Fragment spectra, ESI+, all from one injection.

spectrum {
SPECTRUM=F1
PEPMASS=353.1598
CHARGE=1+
157.1012,"425" [C12H13+]
173.0962,"446" [C12H13O+]
187.1120,"463" [C13H15O+]
201.1274,"417" [C14H17O+]
215.1071,"420" [C14H15O2+]
229.1221,"521"
243.1382,"685" [C16H19O2+]
271.1332,"645" [C17H19O3+ loss of CH6O4]
289.1439,"999" [C17H21O4+ loss of CH2O2 + H2O]
307.1549,"429" [C17H23O5+ loss of CH2O2]
317.1389,"779" [C18H21O5+ loss of 2 H2O]
335.1498,"921" [C18H23O6+ loss of H2O]
336.1503,"558"
353.1593,"795" [C18H25O7+ (precursor)]
}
Ion C18H25O7+, likely [M+H]+ of C18H24O7; structure open. Retention 5.3 min.

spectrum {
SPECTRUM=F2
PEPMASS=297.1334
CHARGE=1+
81.0706,"396" [C6H9+]
95.0862,"446" [C7H11+]
107.0860,"402" [C8H11+]
109.1016,"945" [C8H13+]
173.0962,"417" [C12H13O+]
187.1118,"377" [C13H15O+]
191.1068,"513" [C12H15O2+]
205.1226,"621" [C13H17O2+ loss of C2H4O4]
215.1071,"376" [C14H15O2+ loss of CH6O4]
219.1014,"484"
233.1172,"999"
251.1276,"713"
261.1114,"423"
279.1237,"764" [C15H19O5+ loss of H2O]
}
Ion C15H21O6+, likely [M+H]+ of C15H20O6; structure open. Retention 5.3 min.

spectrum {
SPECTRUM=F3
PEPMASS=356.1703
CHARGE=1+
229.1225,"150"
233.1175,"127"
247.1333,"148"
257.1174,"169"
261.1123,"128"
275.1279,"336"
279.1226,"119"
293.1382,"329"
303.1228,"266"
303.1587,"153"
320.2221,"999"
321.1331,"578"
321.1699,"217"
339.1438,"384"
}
Ion C17H26NO7+, likely [M+NH4]+ of C17H22O7; structure open. Retention 5.3 min.

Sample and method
Source given for the study: environmental samples
Acquired on: Q Exactive
Preparation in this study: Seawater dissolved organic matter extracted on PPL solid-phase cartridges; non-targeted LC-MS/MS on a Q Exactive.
Extract: PPL solid-phase extraction
Material: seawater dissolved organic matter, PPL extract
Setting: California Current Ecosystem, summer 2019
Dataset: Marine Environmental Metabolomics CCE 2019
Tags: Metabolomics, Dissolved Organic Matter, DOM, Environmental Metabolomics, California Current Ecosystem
